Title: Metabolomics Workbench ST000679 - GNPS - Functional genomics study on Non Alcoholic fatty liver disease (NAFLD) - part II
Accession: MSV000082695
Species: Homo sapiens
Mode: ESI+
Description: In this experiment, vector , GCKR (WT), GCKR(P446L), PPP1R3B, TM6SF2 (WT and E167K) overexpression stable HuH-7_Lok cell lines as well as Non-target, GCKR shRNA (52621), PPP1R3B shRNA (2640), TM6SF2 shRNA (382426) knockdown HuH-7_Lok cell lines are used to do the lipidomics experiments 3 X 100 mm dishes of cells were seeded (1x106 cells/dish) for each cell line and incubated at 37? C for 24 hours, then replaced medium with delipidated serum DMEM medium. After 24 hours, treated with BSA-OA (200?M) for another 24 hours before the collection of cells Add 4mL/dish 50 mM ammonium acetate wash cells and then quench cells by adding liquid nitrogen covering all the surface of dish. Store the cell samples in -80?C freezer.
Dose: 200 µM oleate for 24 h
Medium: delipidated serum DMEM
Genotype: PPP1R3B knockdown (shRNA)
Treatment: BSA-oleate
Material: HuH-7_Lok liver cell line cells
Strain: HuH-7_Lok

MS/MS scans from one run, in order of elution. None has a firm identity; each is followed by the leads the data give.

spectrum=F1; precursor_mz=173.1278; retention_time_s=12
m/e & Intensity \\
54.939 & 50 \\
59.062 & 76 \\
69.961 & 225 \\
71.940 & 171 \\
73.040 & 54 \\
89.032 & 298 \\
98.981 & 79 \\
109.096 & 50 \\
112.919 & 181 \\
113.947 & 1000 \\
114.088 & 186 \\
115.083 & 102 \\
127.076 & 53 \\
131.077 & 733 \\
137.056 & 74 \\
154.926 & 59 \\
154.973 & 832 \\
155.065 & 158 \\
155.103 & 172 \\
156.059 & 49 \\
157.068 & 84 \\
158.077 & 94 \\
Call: Fragments with one fitting formula: 127.076 C7H11O2+, 73.040 C2H5N2O+.

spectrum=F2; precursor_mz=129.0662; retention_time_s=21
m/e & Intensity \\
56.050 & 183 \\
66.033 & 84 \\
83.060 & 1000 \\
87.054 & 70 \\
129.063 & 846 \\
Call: Tentative formulas, best first: C5H9N2O2+, score 0.75. Top candidate: [M+H]+ of C5H8N2O2. If C5H9N2O2+: peaks explained: 83.060 C4H7N2+, 66.033 C4H4N+, 56.050 C3H6N+. Neutral losses: CH2O2 to 83.060.

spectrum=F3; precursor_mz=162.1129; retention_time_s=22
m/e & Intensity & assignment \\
56.052 & 83 &  \\
57.036 & 11 &  \\
58.069 & 20 &  \\
59.073 & 9 &  \\
60.083 & 64 &  \\
84.045 & 373 & C4H6NO+ \\
85.030 & 46 &  \\
88.113 & 11 &  \\
98.061 & 12 &  \\
99.044 & 10 &  \\
102.052 & 11 &  \\
102.092 & 74 & C5H12NO+ \\
103.039 & 97 & C4H7O3+ \\
116.070 & 207 & C5H10NO2+ \\
120.071 & 9 &  \\
120.965 & 80 &  \\
130.049 & 172 &  \\
144.064 & 12 &  \\
145.049 & 65 &  \\
162.112 & 1000 & C7H16NO3+ (precursor) \\
Call: Ion formula C7H16NO3+; adduct and structure open. A better scan would help confirm this.

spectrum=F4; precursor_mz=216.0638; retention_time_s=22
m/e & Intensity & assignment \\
62.063 & 69 &  \\
72.082 & 34 & C4H10N+ \\
98.983 & 69 & H4O4P+ \\
114.894 & 37 &  \\
116.889 & 40 &  \\
134.019 & 20 &  \\
143.025 & 27 &  \\
155.012 & 7 &  \\
172.052 & 98 &  \\
173.013 & 23 &  \\
173.023 & 23 &  \\
181.083 & 31 &  \\
198.053 & 327 & C5H13NO5P+ \\
199.038 & 32 & C5H12O6P+ \\
199.105 & 24 &  \\
216.062 & 1000 & C5H15NO6P+ (precursor) \\
Call: Tentatively glycerol-3-phosphoethanolamine, NCCOP(=O)(O)OCC(O)CO (C5H14NO6P, [M+H]+). Another ion of the same compound would help confirm this.

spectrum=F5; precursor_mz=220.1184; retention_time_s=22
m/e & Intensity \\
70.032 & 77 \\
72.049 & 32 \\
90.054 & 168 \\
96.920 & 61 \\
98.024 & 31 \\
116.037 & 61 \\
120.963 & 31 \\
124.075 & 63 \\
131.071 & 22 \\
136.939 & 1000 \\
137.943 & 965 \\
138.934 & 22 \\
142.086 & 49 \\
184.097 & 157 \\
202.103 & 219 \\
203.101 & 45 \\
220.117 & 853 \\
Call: Ion formula C9H18NO5+; adduct and structure open.

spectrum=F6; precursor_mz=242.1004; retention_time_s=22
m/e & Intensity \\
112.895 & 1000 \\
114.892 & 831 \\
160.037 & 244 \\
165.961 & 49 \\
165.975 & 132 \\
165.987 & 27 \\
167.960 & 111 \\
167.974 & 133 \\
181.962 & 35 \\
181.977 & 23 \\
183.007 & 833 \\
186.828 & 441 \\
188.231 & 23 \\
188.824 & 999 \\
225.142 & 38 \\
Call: Ion formula C9H17NNaO5+; adduct and structure open. Another ion of the same compound would help confirm this.

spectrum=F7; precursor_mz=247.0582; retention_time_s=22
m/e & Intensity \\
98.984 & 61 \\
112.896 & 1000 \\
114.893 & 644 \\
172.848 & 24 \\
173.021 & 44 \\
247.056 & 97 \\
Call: C6H16O8P+; most likely C6H15O8P as [M+H]+. No structure assigned. Some main peaks are unassigned, so the spectrum may be mixed.

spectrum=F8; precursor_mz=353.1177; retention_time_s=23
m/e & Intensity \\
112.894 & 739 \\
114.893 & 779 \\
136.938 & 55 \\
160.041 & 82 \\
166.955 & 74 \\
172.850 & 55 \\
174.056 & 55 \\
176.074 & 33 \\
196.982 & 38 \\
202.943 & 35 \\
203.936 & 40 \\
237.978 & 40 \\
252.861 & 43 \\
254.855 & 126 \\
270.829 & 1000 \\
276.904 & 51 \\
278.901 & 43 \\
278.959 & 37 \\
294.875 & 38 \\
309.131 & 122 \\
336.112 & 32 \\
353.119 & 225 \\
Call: Tentative composition C16H21N2O5S+. A better scan would help confirm this. Some main peaks are unassigned, so the spectrum may be mixed.

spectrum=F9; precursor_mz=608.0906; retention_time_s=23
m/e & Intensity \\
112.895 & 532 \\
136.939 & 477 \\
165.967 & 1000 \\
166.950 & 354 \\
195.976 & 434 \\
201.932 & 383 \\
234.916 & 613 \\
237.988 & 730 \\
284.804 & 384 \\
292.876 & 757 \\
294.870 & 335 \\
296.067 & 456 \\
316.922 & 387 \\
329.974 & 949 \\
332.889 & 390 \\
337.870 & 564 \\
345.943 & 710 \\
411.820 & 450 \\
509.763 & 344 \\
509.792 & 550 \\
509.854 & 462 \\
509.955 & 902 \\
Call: Reads as inorganic or metal-containing ion.

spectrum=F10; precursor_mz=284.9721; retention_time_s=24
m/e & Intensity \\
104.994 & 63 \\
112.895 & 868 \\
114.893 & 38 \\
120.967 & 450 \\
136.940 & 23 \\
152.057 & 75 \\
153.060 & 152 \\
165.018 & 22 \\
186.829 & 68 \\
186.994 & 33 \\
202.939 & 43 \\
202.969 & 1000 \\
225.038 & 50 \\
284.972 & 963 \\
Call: Reads as inorganic or metal-containing ion.

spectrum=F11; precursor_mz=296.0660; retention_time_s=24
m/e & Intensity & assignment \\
86.098 & 27 &  \\
104.107 & 179 & C5H14NO+ choline \\
114.893 & 10 &  \\
149.022 & 85 &  \\
195.976 & 13 & C2H8KNO5P+ \\
197.976 & 19 &  \\
205.084 & 13 &  \\
222.012 & 13 &  \\
236.992 & 269 & C5H11KO6P+ from *CCOP(=O)([O-])OCC(O)CO \\
237.987 & 7 &  \\
279.157 & 17 &  \\
296.066 & 1000 & C8H20KNO6P+ (precursor) \\
Call: Likely Glycero-3-phosphocholine, C[N+](C)(C)CCOP(=O)([O-])OCC(O)CO (C8H20NO6P, [M+K]+). Likely class: Glycerophospholipids. A better scan would help confirm this.
Ranked candidates for C8H20NO6P [M+K]+: 0.83 Glycero-3-phosphocholine, C[N+](C)(C)CCOP(=O)([O-])OCC(O)CO; 0.17 other

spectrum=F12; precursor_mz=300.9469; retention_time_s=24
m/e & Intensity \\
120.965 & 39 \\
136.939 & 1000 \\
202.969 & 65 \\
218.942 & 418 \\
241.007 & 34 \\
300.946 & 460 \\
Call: Reads as inorganic or metal-containing ion.

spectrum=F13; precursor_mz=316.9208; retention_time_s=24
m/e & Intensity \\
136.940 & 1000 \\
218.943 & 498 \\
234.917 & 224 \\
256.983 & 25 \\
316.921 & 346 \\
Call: Likely salt cluster ion: C4H9O8PNaK2+.

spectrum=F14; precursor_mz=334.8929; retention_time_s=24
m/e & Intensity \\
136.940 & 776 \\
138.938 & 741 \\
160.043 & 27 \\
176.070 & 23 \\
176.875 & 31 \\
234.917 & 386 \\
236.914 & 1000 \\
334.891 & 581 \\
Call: Reads as inorganic or metal-containing ion.

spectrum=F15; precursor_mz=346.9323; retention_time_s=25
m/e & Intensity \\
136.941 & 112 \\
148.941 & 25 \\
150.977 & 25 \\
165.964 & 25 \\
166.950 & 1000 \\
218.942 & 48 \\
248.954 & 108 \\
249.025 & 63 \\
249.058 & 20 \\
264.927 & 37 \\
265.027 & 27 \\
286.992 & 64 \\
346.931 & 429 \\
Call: Reads as inorganic or metal-containing ion.

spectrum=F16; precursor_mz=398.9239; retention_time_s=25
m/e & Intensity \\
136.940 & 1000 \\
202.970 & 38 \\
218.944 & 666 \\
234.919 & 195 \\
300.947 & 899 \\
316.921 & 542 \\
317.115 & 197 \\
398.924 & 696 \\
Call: Reads as inorganic or metal-containing ion.

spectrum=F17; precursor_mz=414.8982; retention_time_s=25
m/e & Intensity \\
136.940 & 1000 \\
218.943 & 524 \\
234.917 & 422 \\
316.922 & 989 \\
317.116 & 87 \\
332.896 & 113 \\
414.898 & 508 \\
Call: Reads as inorganic or metal-containing ion.

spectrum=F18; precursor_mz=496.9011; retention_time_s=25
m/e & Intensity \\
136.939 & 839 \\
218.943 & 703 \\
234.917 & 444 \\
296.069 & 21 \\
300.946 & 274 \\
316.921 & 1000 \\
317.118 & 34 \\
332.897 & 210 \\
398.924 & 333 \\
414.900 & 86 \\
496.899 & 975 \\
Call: Reads as inorganic or metal-containing ion.

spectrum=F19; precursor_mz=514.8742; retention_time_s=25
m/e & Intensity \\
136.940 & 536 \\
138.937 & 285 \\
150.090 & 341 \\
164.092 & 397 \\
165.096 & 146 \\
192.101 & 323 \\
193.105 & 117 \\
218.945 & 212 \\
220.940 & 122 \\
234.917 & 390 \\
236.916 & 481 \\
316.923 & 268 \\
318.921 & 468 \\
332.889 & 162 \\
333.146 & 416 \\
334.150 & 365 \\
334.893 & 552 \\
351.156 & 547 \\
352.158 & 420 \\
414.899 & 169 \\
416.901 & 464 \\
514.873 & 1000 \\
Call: Reads as inorganic or metal-containing ion.

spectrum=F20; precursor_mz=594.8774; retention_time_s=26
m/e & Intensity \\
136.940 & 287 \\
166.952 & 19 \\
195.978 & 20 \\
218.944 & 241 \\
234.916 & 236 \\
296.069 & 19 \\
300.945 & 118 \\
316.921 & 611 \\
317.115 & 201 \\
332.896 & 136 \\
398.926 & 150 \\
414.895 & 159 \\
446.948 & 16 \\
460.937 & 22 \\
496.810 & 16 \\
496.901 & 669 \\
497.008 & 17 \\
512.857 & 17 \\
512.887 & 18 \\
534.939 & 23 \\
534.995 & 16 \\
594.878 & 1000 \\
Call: Reads as inorganic or metal-containing ion.

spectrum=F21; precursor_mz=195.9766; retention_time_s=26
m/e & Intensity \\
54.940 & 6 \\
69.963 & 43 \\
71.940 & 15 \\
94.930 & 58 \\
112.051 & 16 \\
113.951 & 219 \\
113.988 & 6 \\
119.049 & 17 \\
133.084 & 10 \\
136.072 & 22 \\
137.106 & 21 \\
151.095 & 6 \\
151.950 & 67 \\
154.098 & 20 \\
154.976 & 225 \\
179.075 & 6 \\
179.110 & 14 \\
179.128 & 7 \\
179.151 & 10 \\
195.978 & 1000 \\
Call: Reads as inorganic or metal-containing ion.

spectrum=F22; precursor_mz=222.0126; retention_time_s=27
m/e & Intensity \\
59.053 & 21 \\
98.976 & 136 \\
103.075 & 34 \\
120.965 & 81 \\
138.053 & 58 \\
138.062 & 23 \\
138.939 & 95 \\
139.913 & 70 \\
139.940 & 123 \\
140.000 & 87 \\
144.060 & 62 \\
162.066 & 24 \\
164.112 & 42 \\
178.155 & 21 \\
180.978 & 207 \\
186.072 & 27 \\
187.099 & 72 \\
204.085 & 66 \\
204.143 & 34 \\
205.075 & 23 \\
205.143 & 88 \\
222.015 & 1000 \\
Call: Not annotated.
